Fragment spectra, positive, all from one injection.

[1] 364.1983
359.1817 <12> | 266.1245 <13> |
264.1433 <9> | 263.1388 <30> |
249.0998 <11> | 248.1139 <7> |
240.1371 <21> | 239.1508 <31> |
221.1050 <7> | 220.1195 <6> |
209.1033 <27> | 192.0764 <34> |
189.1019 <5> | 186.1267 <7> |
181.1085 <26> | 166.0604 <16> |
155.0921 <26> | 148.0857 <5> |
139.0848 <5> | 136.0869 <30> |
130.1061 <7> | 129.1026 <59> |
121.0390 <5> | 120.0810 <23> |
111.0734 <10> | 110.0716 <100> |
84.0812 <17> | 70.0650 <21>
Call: By mass alone: 136.0869 C7H10N3+, 129.1026 C6H13N2O+, 120.0810 C8H10N+, 110.0716 C5H8N3+, 84.0812 C5H10N+, 70.0650 C4H8N+. Often a marker: 120.0810 (phenylalanine immonium), 110.0716 (histidine immonium), 84.0812 (lysine or pipecolate immonium); isomers are possible. Retention time: 2.3 min.

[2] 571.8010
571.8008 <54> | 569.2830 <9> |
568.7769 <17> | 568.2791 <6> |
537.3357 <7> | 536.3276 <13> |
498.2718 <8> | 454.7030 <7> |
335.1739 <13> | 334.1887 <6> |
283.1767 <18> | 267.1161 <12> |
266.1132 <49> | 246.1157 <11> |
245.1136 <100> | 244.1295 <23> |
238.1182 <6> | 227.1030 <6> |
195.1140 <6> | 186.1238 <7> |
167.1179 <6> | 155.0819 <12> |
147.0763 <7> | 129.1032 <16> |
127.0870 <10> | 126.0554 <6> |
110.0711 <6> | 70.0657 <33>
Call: By mass alone: 155.0819 C7H11N2O2+, 147.0763 C5H11N2O3+, 129.1032 C6H13N2O+, 127.0870 C6H11N2O+, 126.0554 C6H8NO2+, 110.0711 C5H8N3+, 70.0657 C4H8N+. Often a marker: 70.0657 (proline immonium); isomers are possible. Retention time: 2.7 min.

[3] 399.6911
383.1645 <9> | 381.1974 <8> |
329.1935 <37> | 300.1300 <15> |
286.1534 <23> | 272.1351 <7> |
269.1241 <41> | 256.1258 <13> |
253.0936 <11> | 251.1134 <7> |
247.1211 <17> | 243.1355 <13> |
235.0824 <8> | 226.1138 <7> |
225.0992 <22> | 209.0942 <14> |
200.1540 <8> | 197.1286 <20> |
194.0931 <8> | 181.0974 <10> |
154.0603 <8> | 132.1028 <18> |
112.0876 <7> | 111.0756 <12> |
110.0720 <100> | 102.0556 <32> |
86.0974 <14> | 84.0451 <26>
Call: By mass alone: 132.1028 C6H14NO2+, 112.0876 C5H10N3+, 102.0556 C4H8NO2+, 86.0974 C5H12N+, 84.0451 C4H6NO+. Often a marker: 84.0451 (glutamate or glutamine fragment); isomers are possible. Retention time: 1.2 min.

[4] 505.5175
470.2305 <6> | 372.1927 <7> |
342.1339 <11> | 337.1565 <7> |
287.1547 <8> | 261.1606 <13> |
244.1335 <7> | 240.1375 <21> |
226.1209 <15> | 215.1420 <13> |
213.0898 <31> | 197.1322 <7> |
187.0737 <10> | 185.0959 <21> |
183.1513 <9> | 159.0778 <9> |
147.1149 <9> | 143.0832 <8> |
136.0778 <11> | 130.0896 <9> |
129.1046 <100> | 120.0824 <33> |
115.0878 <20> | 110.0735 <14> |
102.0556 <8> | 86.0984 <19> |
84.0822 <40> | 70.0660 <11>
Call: By mass alone: 102.0556 C4H8NO2+, 70.0660 C4H8N+. Retention time: 3.5 min.

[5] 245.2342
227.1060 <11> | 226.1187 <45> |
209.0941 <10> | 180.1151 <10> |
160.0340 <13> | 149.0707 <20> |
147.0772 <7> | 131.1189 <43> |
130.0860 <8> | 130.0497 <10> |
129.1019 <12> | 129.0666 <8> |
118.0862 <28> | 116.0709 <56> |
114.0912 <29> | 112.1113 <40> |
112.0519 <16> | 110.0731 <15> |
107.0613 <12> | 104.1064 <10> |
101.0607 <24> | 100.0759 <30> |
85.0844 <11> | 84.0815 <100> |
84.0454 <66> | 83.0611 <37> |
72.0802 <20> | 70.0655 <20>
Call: By mass alone: 131.1189 C6H15N2O+, 100.0759 C5H10NO+, 84.0815 C5H10N+, 70.0655 C4H8N+. Often a marker: 84.0815 (lysine or pipecolate immonium), 70.0655 (proline immonium); isomers are possible. Retention time: 0.3 min.

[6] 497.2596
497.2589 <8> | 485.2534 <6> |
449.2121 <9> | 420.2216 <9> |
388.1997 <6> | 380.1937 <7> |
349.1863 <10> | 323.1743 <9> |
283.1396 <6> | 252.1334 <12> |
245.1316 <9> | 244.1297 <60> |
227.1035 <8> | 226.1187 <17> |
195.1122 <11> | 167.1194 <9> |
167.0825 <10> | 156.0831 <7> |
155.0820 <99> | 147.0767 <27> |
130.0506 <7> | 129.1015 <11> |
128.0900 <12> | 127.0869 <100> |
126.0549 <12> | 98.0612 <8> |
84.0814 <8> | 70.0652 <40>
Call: By mass alone: 167.0825 C8H11N2O2+, 155.0820 C7H11N2O2+, 147.0767 C5H11N2O3+, 130.0506 C5H8NO3+, 127.0869 C6H11N2O+, 84.0814 C5H10N+, 70.0652 C4H8N+. Often a marker: 70.0652 (proline immonium); isomers are possible. Retention time: 2.6 min.

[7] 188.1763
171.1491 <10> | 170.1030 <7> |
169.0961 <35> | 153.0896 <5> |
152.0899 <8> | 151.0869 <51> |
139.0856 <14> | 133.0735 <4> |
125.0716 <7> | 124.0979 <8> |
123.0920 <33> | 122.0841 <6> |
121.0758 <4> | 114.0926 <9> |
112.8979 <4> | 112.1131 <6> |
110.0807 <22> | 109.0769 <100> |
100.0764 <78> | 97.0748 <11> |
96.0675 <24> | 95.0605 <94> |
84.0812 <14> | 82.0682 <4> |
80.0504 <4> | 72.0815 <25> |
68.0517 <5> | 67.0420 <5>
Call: Ion C9H22N3O+, likely [M+H]+ of C9H21N3O; structure open. Retention time: 0.3 min.

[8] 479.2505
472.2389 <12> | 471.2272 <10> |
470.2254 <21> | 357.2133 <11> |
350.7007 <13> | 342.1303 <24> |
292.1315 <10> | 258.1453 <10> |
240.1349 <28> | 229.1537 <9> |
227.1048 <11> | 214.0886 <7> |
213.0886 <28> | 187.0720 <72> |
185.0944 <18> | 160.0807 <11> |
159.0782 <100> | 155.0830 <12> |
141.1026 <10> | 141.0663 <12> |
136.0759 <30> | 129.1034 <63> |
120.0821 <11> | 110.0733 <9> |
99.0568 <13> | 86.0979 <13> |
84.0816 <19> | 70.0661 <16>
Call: By mass alone: 141.1026 C7H13N2O+, 141.0663 C6H9N2O2+, 129.1034 C6H13N2O+, 84.0816 C5H10N+, 70.0661 C4H8N+. Often a marker: 84.0816 (lysine or pipecolate immonium), 70.0661 (proline immonium); isomers are possible. Retention time: 3.1 min.

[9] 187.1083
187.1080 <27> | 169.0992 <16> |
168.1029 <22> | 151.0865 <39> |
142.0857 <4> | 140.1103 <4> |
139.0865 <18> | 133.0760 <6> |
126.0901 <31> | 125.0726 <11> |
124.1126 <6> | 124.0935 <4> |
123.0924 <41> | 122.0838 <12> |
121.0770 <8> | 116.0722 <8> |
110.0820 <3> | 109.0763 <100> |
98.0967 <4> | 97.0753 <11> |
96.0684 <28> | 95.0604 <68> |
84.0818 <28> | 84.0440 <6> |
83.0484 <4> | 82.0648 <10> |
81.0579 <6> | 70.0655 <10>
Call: Ion C8H15N2O3+, likely [M+H]+ of C8H14N2O3; structure open. Retention time: 0.3 min.
Fragment ions: 70.0655 C4H8N+ loss of C4H7NO3 | 82.0648 C5H8N+ loss of C3H7NO3 | 84.0440 C4H6NO+ loss of C4H9NO2 | 84.0818 C5H10N+ loss of C3H5NO3 | 95.0604 C5H7N2+ loss of C3H8O3 | 98.0967 C6H12N+ loss of C2H3NO3 | 109.0763 C6H9N2+ loss of C2H6O3 | 121.0770 C7H9N2+ loss of CH6O3 | 122.0838 C7H10N2+• | 123.0924 C7H11N2+ loss of CH2O2 + H2O | 133.0760 C8H9N2+ loss of 3 H2O | 139.0865 C7H11N2O+ loss of CH4O2 | 151.0865 C8H11N2O+ loss of 2 H2O | 187.1080 C8H15N2O3+ precursor

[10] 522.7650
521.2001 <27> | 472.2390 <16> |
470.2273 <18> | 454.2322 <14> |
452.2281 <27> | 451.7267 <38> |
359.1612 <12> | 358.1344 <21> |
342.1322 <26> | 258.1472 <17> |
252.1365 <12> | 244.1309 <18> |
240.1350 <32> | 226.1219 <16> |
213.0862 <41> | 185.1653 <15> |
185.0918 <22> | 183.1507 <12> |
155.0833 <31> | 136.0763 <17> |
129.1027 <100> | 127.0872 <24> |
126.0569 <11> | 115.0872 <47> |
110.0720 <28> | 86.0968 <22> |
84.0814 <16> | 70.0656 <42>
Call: By mass alone: 136.0763 C8H10NO+, 129.1027 C6H13N2O+, 127.0872 C6H11N2O+, 115.0872 C5H11N2O+, 86.0968 C5H12N+, 84.0814 C5H10N+, 70.0656 C4H8N+. Often a marker: 136.0763 (tyrosine immonium), 86.0968 (leucine or isoleucine immonium), 84.0814 (lysine or pipecolate immonium); isomers are possible. Retention time: 2.9 min.

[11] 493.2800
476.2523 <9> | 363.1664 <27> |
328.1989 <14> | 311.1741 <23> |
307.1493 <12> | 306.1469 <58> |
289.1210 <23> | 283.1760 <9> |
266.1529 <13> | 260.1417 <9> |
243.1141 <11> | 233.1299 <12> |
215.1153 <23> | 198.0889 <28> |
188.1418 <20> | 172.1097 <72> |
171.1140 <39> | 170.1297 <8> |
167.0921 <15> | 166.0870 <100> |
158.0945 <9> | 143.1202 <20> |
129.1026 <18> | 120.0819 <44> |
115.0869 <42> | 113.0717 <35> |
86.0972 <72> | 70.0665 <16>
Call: By mass alone: 129.1026 C6H13N2O+, 120.0819 C8H10N+, 115.0869 C5H11N2O+, 113.0717 C5H9N2O+, 86.0972 C5H12N+. Often a marker: 120.0819 (phenylalanine immonium), 86.0972 (leucine or isoleucine immonium); isomers are possible. Retention time: 3.2 min.

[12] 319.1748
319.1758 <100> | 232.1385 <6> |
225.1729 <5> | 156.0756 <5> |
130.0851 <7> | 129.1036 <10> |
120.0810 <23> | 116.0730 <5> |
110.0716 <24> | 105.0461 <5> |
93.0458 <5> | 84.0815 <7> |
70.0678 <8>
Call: By mass alone: 120.0810 C8H10N+, 110.0716 C5H8N3+, 93.0458 C5H5N2+, 84.0815 C5H10N+. Often a marker: 120.0810 (phenylalanine immonium), 110.0716 (histidine immonium), 84.0815 (lysine or pipecolate immonium); isomers are possible. Retention time: 3.0 min.

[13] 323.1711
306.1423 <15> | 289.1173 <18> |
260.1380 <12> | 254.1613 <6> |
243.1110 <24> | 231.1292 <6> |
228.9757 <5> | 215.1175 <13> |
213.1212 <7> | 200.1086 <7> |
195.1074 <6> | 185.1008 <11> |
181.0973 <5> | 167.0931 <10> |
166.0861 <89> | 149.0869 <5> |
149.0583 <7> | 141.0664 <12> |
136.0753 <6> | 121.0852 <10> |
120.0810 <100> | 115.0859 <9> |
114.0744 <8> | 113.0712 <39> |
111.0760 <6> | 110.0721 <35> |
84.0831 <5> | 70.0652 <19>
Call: Ion C15H23N4O4+, likely [M+H]+ of C15H22N4O4; structure open. Retention time: 1.8 min.
Ranked candidates for C15H22N4O4 [M+H]+: NC(=O)NCCCC(N)C(=O)NC(Cc1ccccc1)C(=O)O (in silico) (0.21) | none of these (0.79)
Fragment ions: 70.0652 C4H8N+ | 110.0721 C5H8N3+ | 113.0712 C5H9N2O+ | 120.0810 C8H10N+ | 141.0664 C6H9N2O2+ loss of C9H14N2O2 | 166.0861 C9H12NO2+ loss of C6H11N3O2 | 167.0931 C7H11N4O+ loss of C8H12O3 | 181.0973 C9H13N2O2+ loss of C6H10N2O2 | 200.1086 C13H14NO+ loss of C2H9N3O3

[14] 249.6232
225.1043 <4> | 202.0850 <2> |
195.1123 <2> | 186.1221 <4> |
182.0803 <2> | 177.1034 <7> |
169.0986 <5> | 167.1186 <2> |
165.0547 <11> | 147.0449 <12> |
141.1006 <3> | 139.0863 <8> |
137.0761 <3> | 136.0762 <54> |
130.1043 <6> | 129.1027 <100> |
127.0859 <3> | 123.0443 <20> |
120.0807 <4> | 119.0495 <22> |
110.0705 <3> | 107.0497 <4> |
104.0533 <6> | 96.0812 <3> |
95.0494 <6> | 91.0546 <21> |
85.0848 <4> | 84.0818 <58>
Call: Unassigned. Retention time: 1.7 min.

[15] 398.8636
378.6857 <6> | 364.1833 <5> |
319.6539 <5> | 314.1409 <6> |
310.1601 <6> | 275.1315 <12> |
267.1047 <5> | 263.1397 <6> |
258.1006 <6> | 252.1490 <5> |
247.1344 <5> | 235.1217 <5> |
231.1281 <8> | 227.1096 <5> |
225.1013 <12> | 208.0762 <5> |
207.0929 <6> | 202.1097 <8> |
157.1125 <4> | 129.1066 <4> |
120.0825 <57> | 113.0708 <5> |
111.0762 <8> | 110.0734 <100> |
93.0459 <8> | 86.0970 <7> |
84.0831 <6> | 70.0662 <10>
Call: By mass alone: 113.0708 C5H9N2O+, 86.0970 C5H12N+. Retention time: 3.6 min.

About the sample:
Organism: Homo sapiens
MS platform: maXis
Study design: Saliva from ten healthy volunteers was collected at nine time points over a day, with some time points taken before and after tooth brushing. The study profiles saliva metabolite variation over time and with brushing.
Material: saliva
Treatment: before tooth brushing
Time: time point 1
Extract: methanol
Title: SEED - Saliva Metabolomics
